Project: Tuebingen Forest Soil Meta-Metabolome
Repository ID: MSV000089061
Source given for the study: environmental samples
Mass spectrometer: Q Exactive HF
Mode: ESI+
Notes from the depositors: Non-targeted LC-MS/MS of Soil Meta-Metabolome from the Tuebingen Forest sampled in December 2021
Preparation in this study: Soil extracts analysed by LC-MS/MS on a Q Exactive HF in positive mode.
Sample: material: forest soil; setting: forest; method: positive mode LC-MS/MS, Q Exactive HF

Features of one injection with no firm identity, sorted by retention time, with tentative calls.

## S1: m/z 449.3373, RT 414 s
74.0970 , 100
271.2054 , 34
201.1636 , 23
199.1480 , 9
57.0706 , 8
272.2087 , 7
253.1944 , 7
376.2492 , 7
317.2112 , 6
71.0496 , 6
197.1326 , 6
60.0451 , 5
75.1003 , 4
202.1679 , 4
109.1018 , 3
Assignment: Ranked ion formulas (unconfirmed): C26H45N2O4+ (79% of fragment height). The first would be C26H44N2O4 as [M+H]+. If C26H45N2O4+: assigned ions: 376.2492 C22H34NO4+, 317.2112 C20H29O3+, 271.2054 C19H27O+, 201.1636 C15H21+, 199.1480 C15H19+, 197.1326 C15H17+, 74.0970 C4H12N+, 71.0496 C4H7O+, 60.0451 C2H6NO+, 57.0706 C4H9+. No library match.

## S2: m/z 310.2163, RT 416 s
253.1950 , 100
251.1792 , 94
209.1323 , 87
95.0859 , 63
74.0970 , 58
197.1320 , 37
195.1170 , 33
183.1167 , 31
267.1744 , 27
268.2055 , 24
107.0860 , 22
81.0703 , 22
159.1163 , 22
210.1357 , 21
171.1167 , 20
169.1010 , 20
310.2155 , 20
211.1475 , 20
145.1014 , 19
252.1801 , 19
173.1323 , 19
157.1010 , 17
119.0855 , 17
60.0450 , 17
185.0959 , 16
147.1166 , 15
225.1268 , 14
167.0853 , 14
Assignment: Tentative composition C21H28NO+.
Peak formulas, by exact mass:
- 60.0450 C2H6NO+
- 74.0970 C4H12N+
- 81.0703 C6H9+
- 95.0859 C7H11+
- 107.0860 C8H11+
- 119.0855 C9H11+
- 157.1010 C12H13+
- 167.0853 C13H11+
- 169.1010 C13H13+
- 171.1167 C13H15+
- 183.1167 C14H15+
- 185.0959 C13H13O+
- 195.1170 C15H15+
- 197.1320 C15H17+
- 209.1323 C16H17+
- 211.1475 C16H19+ loss of C5H9NO
- 225.1268 C16H17O+ loss of C5H11N
- 251.1792 C19H23+ loss of C2H5NO
- 253.1950 C19H25+ loss of C2H3NO
- 267.1744 C19H23O+ loss of C2H5N
- 268.2055 C19H26N+ loss of C2H2O
- 310.2155 C21H28NO+ precursor

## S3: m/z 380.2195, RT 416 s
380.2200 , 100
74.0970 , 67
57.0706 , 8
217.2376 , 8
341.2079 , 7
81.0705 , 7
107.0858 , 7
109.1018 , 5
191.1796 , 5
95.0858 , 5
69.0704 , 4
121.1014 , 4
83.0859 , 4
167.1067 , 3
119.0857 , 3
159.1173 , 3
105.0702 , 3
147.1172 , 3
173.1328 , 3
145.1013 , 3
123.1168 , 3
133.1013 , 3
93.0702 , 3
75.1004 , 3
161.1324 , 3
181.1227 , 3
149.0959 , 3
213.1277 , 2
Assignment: Tentative composition C22H31NNaO3+. This ion alone may not settle the call.
Peak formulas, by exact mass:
- 57.0706 C4H9+
- 69.0704 C5H9+
- 74.0970 C4H12N+
- 81.0705 C6H9+
- 83.0859 C6H11+
- 95.0858 C7H11+
- 105.0702 C8H9+
- 107.0858 C8H11+
- 109.1018 C8H13+
- 119.0857 C9H11+
- 167.1067 C10H15O2+
- 191.1796 C14H23+
- 380.2200 C22H31NNaO3+ precursor

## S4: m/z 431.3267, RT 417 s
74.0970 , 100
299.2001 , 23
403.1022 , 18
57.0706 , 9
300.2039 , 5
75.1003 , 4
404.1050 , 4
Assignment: Fragments with one fitting formula: 74.0970 C4H12N+. Ranked ion formulas (unconfirmed): C26H43N2O3+ (34% of fragment height). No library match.

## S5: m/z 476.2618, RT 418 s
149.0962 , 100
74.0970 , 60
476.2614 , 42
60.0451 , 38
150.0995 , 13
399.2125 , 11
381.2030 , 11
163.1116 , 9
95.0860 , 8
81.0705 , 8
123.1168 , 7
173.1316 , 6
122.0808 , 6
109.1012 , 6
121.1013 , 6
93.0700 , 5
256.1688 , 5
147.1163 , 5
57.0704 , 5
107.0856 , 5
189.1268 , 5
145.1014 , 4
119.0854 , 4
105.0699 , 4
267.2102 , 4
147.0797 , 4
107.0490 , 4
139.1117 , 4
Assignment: Tentative composition C24H39NNaO7+. This ion alone may not settle the call.
Peak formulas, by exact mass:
- 57.0704 C4H9+
- 60.0451 C2H6NO+
- 74.0970 C4H12N+
- 81.0705 C6H9+
- 93.0700 C7H9+
- 95.0860 C7H11+
- 105.0699 C8H9+
- 107.0856 C8H11+
- 109.1012 C8H13+
- 119.0854 C9H11+
- 122.0808 C4H12NO3+
- 149.0962 C10H13O+
- 163.1116 C11H15O+
- 189.1268 C13H17O+
- 267.2102 C20H27+
- 476.2614 C24H39NNaO7+ precursor

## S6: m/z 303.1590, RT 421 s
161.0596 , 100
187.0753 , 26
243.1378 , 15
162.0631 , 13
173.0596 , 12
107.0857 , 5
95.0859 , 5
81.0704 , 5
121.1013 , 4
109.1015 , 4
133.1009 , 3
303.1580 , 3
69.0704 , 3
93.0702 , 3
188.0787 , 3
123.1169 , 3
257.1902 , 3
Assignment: Likely formula C18H22O4 ([M+H]+, ion C18H23O4+).
Peak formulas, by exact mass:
- 81.0704 C6H9+
- 95.0859 C7H11+
- 107.0857 C8H11+
- 109.1015 C8H13+
- 161.0596 C10H9O2+
- 173.0596 C11H9O2+
- 187.0753 C12H11O2+
- 243.1378 C16H19O2+ loss of C2H4O2
- 303.1580 C18H23O4+ precursor
Structure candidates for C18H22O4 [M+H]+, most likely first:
- COC(=O)C1(C)CCCC2(C)c3ccc(O)cc3C(=O)CC12: 10%
- COC(=O)C1(C)CCCC2(C)c3cc(O)c(O)cc3C=CC12: 8%
- COC(=O)C1(C)CCCC2(C)c3cc(O)ccc3C(=O)CC12 (in silico): 3%
- not listed: 79%

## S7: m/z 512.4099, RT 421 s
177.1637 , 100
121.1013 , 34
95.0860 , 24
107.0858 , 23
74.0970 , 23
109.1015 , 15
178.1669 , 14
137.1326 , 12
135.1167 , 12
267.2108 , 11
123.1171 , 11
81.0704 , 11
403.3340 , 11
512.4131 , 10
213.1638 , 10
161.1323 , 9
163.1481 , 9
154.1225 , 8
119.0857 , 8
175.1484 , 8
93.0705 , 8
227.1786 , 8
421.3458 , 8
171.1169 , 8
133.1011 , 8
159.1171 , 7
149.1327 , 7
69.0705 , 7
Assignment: Likely formula C33H53NO3 ([M+H]+, ion C33H54NO3+).
Peak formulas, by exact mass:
- 69.0705 C5H9+
- 74.0970 C4H12N+
- 81.0704 C6H9+
- 93.0705 C7H9+
- 95.0860 C7H11+
- 107.0858 C8H11+
- 109.1015 C8H13+
- 119.0857 C9H11+
- 137.1326 C10H17+
- 149.1327 C11H17+
- 154.1225 C9H16NO+
- 161.1323 C12H17+
- 163.1481 C12H19+
- 171.1169 C13H15+
- 175.1484 C13H19+
- 177.1637 C13H21+
- 213.1638 C16H21+
- 267.2108 C20H27+
- 512.4131 C33H54NO3+ precursor

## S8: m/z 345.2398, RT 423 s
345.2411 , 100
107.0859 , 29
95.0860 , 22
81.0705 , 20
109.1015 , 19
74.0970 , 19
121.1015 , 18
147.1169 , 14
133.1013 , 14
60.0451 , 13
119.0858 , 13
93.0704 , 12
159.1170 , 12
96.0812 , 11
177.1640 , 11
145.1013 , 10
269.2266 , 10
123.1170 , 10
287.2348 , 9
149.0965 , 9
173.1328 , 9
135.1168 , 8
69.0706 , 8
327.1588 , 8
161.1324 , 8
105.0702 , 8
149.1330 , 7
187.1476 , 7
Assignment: Tentative composition C20H34NaO3+.
Peak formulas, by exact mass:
- 69.0706 C5H9+
- 81.0705 C6H9+
- 93.0704 C7H9+
- 95.0860 C7H11+
- 105.0702 C8H9+
- 107.0859 C8H11+
- 109.1015 C8H13+
- 119.0858 C9H11+
- 149.0965 C10H13O+
- 149.1330 C11H17+
- 161.1324 C12H17+
- 177.1640 C13H21+
- 187.1476 C14H19+
- 269.2266 C20H29+ loss of H5NaO3
- 287.2348 C18H32NaO+ loss of C2H2O2
- 345.2411 C20H34NaO3+ precursor

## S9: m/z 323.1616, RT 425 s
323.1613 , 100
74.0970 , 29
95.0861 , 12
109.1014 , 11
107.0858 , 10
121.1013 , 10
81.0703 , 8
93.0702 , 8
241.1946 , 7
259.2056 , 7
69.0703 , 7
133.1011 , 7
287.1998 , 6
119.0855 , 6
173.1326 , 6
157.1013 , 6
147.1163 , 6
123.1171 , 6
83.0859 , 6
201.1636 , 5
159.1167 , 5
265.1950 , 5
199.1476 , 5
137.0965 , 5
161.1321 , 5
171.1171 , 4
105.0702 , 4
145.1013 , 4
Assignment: Ion formula C19H24NaO3+; adduct and structure open. This ion alone may not settle the call.
Peak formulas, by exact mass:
- 69.0703 C5H9+
- 81.0703 C6H9+
- 83.0859 C6H11+
- 93.0702 C7H9+
- 95.0861 C7H11+
- 105.0702 C8H9+
- 107.0858 C8H11+
- 109.1014 C8H13+
- 119.0855 C9H11+
- 137.0965 C9H13O+
- 157.1013 C12H13+
- 161.1321 C12H17+
- 171.1171 C13H15+
- 199.1476 C15H19+
- 201.1636 C15H21+
- 323.1613 C19H24NaO3+ precursor

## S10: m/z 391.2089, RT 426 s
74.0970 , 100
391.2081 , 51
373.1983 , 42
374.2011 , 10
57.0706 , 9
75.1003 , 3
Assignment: Likely formula C20H32O6 ([M+Na]+, ion C20H32NaO6+). Much of the strong signal is not assigned to this ion.

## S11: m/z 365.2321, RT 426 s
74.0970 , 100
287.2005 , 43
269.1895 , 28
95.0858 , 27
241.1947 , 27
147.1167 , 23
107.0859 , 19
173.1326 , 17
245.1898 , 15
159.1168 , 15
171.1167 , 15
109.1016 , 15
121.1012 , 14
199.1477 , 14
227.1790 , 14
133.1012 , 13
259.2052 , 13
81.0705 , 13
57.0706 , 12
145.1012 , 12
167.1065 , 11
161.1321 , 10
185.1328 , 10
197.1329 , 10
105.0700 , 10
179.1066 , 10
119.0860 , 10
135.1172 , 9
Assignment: Likely formula C21H32O5 ([M+H]+, ion C21H33O5+).
Peak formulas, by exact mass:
- 57.0706 C4H9+
- 81.0705 C6H9+
- 95.0858 C7H11+
- 105.0700 C8H9+
- 107.0859 C8H11+
- 109.1016 C8H13+
- 119.0860 C9H11+
- 161.1321 C12H17+
- 167.1065 C10H15O2+
- 171.1167 C13H15+
- 179.1066 C11H15O2+
- 185.1328 C14H17+
- 197.1329 C15H17+
- 199.1477 C15H19+
- 227.1790 C17H23+
- 241.1947 C18H25+
- 245.1898 C17H25O+
- 259.2052 C18H27O+
- 269.1895 C19H25O+ loss of C2H8O4
- 287.2005 C19H27O2+ loss of C2H6O3

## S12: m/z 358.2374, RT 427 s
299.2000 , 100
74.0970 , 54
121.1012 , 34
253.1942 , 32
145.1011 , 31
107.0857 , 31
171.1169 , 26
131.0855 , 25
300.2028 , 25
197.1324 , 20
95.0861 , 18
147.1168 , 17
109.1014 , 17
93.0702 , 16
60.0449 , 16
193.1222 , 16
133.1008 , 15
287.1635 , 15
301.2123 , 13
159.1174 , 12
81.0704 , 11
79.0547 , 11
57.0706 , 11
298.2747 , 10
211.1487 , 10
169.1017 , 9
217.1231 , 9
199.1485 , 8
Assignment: Likely formula C22H31NO3 ([M+H]+, ion C22H32NO3+).
Peak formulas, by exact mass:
- 57.0706 C4H9+
- 60.0449 C2H6NO+
- 74.0970 C4H12N+
- 79.0547 C6H7+
- 81.0704 C6H9+
- 93.0702 C7H9+
- 95.0861 C7H11+
- 107.0857 C8H11+
- 109.1014 C8H13+
- 169.1017 C13H13+
- 171.1169 C13H15+
- 193.1222 C12H17O2+
- 197.1324 C15H17+
- 199.1485 C15H19+
- 211.1487 C16H19+
- 217.1231 C14H17O2+

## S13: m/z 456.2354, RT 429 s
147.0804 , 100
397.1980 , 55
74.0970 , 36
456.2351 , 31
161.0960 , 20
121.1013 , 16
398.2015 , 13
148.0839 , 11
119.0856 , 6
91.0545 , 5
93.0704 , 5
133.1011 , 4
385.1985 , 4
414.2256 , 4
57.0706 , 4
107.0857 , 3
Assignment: Fragments with one fitting formula: 161.0960 C11H13O+, 147.0804 C10H11O+, 119.0856 C9H11+, 74.0970 C4H12N+. Ranked ion formulas (unconfirmed): C24H35NNaO6+ (81% of fragment height). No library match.

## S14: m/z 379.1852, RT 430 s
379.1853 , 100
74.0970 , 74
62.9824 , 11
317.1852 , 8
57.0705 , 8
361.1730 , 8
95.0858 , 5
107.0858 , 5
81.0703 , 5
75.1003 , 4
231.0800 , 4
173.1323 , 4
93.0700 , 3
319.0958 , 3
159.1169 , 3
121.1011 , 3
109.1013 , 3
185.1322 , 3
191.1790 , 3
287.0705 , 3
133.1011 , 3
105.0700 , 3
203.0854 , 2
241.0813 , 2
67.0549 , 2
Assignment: Fragments with one fitting formula: 107.0858 C8H11+, 95.0858 C7H11+, 81.0703 C6H9+, 74.0970 C4H12N+. Ranked ion formulas (unconfirmed): C19H27N2O6+ (53% of fragment height). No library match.

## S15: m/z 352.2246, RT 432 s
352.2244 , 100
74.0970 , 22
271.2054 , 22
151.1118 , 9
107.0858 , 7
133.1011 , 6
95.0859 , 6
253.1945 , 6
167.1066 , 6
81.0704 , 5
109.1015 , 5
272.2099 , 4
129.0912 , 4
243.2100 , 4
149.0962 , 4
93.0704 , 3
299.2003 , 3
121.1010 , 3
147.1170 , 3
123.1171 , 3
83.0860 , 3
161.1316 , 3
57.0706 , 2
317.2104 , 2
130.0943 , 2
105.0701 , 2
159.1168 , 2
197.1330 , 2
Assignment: Fragments with one fitting formula: 151.1118 C10H15O+, 149.0962 C10H13O+, 129.0912 C7H13O2+, 109.1015 C8H13+, 107.0858 C8H11+, 105.0701 C8H9+, 95.0859 C7H11+, 93.0704 C7H9+, 83.0860 C6H11+, 81.0704 C6H9+. Formula: undetermined. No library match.

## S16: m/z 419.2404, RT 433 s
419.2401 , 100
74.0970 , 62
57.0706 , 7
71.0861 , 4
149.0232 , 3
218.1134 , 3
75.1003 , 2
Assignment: Tentative composition C22H36NaO6+.

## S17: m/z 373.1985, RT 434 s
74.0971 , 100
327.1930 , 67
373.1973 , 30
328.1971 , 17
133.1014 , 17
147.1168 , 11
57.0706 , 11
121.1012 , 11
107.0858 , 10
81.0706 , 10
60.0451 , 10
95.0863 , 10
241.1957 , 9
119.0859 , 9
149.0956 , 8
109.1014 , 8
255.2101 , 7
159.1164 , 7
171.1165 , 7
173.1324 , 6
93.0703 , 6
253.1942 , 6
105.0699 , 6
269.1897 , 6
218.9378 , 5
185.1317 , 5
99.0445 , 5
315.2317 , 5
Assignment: Likely formula C20H30O5 ([M+Na]+, ion C20H30NaO5+).
Peak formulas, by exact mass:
- 57.0706 C4H9+
- 81.0706 C6H9+
- 93.0703 C7H9+
- 95.0863 C7H11+
- 99.0445 C5H7O2+
- 105.0699 C8H9+
- 107.0858 C8H11+
- 109.1014 C8H13+
- 119.0859 C9H11+
- 149.0956 C10H13O+
- 171.1165 C13H15+
- 241.1957 C18H25+
- 269.1897 C19H25O+
- 327.1930 C19H28NaO3+ loss of CH2O2
- 373.1973 C20H30NaO5+ precursor

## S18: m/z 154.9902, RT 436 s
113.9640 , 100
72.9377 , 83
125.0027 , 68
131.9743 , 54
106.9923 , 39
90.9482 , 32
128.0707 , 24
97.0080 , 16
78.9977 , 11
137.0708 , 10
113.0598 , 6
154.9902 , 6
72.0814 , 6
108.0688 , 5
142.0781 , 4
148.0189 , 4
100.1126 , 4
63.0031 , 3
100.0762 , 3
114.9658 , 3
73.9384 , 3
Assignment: Reads as iron adduct ion (FeC4H7N2O+).

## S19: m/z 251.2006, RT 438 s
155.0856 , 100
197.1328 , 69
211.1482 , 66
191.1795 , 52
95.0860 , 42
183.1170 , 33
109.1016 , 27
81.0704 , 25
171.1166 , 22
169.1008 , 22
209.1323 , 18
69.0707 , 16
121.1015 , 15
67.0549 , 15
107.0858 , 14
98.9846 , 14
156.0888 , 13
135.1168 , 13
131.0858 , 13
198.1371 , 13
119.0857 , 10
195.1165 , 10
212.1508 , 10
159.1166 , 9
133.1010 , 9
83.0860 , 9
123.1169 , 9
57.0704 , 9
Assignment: Likely formula C16H26O2 ([M+H]+, ion C16H27O2+). Much of the strong signal is not assigned to this ion.
